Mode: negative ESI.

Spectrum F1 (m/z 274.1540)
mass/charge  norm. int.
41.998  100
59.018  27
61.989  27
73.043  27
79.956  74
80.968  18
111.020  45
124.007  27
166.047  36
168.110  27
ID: Fragments with one fitting formula: 73.043 C2H5N2O-. The spectrum may be mixed. RT = 89 s

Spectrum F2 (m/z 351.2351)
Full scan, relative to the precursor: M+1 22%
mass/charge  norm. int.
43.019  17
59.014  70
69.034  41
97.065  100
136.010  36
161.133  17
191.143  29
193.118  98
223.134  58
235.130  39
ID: Fragments with one fitting formula: 59.014 C2H3O2-, 43.019 C2H3O-. RT = 89 s

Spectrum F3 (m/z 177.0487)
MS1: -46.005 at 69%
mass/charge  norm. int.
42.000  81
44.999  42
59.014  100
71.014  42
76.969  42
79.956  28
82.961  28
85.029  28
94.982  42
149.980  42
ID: Unassigned. RT = 89 s

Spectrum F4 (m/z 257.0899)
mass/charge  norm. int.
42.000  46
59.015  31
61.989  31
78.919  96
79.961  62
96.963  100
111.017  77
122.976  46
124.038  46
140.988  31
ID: Fragments with one fitting formula: 59.015 C2H3O2-. RT = 90 s

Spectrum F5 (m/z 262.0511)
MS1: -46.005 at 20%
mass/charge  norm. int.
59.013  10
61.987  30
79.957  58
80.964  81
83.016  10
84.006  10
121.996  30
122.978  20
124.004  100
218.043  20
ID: Fragments with one fitting formula: 83.016 C4H3O2-. RT = 91 s

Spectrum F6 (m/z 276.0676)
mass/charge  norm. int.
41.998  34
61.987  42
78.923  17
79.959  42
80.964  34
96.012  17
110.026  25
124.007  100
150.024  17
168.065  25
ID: Fragments with one fitting formula: 110.026 C5H4NO2-. RT = 91 s

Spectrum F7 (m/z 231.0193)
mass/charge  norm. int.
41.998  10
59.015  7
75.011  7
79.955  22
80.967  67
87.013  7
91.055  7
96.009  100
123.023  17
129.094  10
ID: Fragments with one fitting formula: 59.015 C2H3O2-. Candidate ion formulas, none certain: C6H7N4O4S-, score 0.13. RT = 92 s

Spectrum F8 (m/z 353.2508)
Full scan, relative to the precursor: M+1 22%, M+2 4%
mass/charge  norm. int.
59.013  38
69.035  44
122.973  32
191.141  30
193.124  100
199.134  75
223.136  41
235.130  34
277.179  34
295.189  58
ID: Unknown. RT = 93 s

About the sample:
Source: Haliotis discus hannai
Mass spectrometer: ABI Sciex 5600 TripleTOF
Study design: Juvenile Pacific abalone were acclimated at 10 °C or 30 °C for 62 days, then exposed to acute 31 °C heat stress. Hepatopancreas metabolomes were compared before and after heat exposure to study metabolic adaptation to heat.
Sample metadata: method: negative ion mode, HILIC; material: hepatopancreas; acclimation: 30 °C for 62 days; treatment: 31 °C acute heat for 3 hours; chromatography: HILIC; Acquity UPLC BEH Amide (100 x 2.1mm, 1.7µm)
Dataset: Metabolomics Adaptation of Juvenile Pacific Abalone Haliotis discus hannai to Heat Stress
